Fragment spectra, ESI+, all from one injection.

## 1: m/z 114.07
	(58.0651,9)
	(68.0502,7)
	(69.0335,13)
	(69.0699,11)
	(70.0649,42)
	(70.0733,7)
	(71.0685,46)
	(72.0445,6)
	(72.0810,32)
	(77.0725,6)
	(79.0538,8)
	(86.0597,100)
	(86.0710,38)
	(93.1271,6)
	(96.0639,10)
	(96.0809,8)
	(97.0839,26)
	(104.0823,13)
No confident formula. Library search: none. RT = 448 s

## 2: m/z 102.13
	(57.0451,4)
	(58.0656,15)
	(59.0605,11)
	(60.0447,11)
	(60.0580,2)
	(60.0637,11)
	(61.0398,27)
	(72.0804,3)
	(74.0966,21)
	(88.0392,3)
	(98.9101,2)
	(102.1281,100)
Small ions: 58.0656 C3H8N+. No confident formula. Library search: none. RT = 441 s

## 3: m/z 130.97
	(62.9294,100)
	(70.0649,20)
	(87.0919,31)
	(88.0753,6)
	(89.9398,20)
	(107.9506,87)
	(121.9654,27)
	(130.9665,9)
Likely inorganic or metal-containing ion. (p = 0.80). RT = 442 s

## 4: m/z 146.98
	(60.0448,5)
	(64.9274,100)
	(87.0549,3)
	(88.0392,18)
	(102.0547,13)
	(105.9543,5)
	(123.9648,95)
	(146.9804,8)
No confident formula. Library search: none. RT = 443 s

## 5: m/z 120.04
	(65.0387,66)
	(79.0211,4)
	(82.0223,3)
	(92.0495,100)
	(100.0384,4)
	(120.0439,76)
No confident formula. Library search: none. RT = 436 s

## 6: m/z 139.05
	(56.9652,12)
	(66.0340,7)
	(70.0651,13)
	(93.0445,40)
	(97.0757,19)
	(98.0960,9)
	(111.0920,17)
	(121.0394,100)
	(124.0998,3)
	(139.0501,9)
Small ions: 93.0445 C5H5N2+, 66.0340 C4H4N+. No confident formula. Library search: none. RT = 442 s

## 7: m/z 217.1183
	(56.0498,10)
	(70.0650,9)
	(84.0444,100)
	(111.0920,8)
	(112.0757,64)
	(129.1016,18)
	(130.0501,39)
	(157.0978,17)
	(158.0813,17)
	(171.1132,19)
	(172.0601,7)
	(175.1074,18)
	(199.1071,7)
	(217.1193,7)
Small ions: 171.1132 C8H15N2O2+, 158.0813 C7H12NO3+, 157.0978 C7H13N2O2+, 130.0501 C5H8NO3+, 112.0757 C6H10NO+, 111.0920 C6H11N2+, 84.0444 C4H6NO+, 70.0650 C4H8N+, 56.0498 C3H6N+. No confident formula. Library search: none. RT = 444 s

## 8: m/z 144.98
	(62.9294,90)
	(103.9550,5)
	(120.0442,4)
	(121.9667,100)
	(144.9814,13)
Likely inorganic or metal-containing ion. (p = 0.80). RT = 441 s

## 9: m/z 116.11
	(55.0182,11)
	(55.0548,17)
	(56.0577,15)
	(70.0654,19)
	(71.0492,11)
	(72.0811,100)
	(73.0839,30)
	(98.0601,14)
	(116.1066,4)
No confident formula. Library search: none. RT = 440 s

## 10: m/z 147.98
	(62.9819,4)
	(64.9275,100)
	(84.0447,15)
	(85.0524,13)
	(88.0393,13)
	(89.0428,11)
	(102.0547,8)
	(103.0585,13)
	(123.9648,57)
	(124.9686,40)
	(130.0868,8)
Likely inorganic or metal-containing ion. This scan alone may not settle the call. (p = 0.78). RT = 442 s

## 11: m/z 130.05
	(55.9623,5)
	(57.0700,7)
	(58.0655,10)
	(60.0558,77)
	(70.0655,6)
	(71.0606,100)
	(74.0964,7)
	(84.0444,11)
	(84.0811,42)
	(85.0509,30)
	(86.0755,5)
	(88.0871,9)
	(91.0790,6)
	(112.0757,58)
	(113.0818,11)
Small ions: 84.0444 C4H6NO+, 70.0655 C4H8N+, 58.0655 C3H8N+. No confident formula. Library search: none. RT = 442 s

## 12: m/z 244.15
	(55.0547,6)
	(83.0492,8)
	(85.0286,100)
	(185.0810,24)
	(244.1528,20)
Small ions: 55.0547 C4H7+. No confident formula. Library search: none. RT = 439 s

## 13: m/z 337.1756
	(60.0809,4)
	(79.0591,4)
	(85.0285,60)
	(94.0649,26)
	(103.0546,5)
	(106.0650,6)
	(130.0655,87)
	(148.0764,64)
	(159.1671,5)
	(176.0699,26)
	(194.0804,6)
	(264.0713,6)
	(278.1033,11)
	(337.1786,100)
Small ions: 130.0655 C9H8N+, 106.0650 C7H8N+, 103.0546 C8H7+, 94.0649 C6H8N+, 85.0285 C4H5O2+. No confident formula. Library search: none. RT = 437 s

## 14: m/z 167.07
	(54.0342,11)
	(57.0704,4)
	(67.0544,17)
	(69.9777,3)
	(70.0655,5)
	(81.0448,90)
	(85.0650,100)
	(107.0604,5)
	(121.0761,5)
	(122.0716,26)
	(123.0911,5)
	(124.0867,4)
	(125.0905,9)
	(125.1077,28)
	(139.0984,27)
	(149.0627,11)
Small ions: 122.0716 C6H8N3+, 107.0604 C6H7N2+, 85.0650 C5H9O+, 67.0544 C5H7+. No confident formula. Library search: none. RT = 436 s

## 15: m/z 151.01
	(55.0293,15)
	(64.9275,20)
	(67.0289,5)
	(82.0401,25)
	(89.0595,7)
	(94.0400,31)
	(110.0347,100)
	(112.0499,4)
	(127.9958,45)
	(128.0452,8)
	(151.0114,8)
Small ions: 55.0293 C2H3N2+. No confident formula. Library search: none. RT = 442 s

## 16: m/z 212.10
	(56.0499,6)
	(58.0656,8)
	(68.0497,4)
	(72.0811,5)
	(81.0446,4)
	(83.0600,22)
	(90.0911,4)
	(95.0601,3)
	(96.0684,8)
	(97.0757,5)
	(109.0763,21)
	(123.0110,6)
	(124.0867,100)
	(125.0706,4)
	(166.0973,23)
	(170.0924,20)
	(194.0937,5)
Small ions: 170.0924 C7H12N3O2+, 83.0600 C4H7N2+, 72.0811 C4H10N+, 58.0656 C3H8N+, 56.0499 C3H6N+. No confident formula. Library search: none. RT = 445 s

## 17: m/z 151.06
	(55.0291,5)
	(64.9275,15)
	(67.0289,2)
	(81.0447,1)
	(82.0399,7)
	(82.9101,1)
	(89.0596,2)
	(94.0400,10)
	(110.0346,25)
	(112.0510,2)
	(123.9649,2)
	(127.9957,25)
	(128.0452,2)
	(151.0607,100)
Small ions: 112.0510 C4H6N3O+, 110.0346 C4H4N3O+, 94.0400 C4H4N3+, 89.0596 C4H9O2+, 82.0399 C3H4N3+, 81.0447 C4H5N2+, 67.0289 C3H3N2+, 55.0291 C2H3N2+. No confident formula. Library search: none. RT = 439 s

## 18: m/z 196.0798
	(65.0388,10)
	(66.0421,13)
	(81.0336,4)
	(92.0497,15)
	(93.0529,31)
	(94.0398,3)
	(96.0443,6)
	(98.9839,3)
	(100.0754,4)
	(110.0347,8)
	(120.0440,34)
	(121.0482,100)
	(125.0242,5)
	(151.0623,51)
Ion formula C9H11N2O3+; adduct and structure open. The selected precursor is its M+1 isotope peak. RT = 446 s

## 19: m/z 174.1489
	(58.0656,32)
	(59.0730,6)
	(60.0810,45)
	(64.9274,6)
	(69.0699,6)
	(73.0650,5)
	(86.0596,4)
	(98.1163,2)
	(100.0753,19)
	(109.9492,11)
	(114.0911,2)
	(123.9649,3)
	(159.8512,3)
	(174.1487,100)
Small ions: 114.0911 C6H12NO+, 100.0753 C5H10NO+, 86.0596 C4H8NO+, 73.0650 C4H9O+, 69.0699 C5H9+, 60.0810 C3H10N+, 58.0656 C3H8N+. No confident formula. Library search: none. RT = 439 s

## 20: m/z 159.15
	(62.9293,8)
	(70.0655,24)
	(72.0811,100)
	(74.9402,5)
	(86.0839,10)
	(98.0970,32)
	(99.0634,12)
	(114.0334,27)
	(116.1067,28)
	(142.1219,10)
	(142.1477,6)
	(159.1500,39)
Small ions: 116.1067 C6H14NO+, 98.0970 C6H12N+, 72.0811 C4H10N+, 70.0655 C4H8N+. No confident formula. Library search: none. RT = 439 s

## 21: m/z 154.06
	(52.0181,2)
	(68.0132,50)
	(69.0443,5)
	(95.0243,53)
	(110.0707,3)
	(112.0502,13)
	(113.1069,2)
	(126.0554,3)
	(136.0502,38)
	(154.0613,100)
Small ions: 136.0502 C6H6N3O+, 112.0502 C4H6N3O+, 95.0243 C4H3N2O+, 69.0443 C3H5N2+, 68.0132 C3H2NO+. No confident formula. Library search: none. RT = 445 s

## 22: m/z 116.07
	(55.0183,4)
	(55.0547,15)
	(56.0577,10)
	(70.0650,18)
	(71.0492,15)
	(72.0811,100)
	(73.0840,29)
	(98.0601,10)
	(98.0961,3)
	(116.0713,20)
Small ions: 98.0601 C5H8NO+, 72.0811 C4H10N+, 71.0492 C4H7O+, 70.0650 C4H8N+, 55.0547 C4H7+. No confident formula. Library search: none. RT = 437 s

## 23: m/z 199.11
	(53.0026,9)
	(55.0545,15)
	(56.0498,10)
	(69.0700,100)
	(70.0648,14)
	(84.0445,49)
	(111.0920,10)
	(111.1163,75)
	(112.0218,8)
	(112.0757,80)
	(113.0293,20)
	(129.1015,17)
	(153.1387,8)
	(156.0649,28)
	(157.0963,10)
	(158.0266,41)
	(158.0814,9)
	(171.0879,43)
Small ions: 111.0920 C6H11N2+, 69.0700 C5H9+, 55.0545 C4H7+. No confident formula. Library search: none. RT = 445 s

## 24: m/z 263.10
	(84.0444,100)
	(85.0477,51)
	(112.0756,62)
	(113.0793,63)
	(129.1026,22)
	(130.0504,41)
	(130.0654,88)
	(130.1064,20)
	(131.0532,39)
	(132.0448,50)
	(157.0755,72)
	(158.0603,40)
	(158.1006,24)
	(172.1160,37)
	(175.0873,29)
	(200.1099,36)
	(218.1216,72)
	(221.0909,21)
Small ions: 130.0504 C5H8NO3+, 129.1026 C6H13N2O+, 112.0756 C6H10NO+, 84.0444 C4H6NO+. No confident formula. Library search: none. RT = 447 s

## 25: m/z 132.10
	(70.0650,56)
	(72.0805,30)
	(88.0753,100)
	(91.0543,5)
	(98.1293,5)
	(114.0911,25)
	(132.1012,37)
Small ions: 114.0911 C6H12NO+, 88.0753 C4H10NO+, 72.0805 C4H10N+, 70.0650 C4H8N+. No confident formula. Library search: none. RT = 444 s

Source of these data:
Source: Homo sapiens
MS platform: Q Exactive
Extract: chloroform/methanol/water (1:3:1)
Method: pHILIC, Q Exactive, positive mode MS/MS
Smoking: NonSmoker
Clinical group: resistant hypertension patients
Material: urine
Project: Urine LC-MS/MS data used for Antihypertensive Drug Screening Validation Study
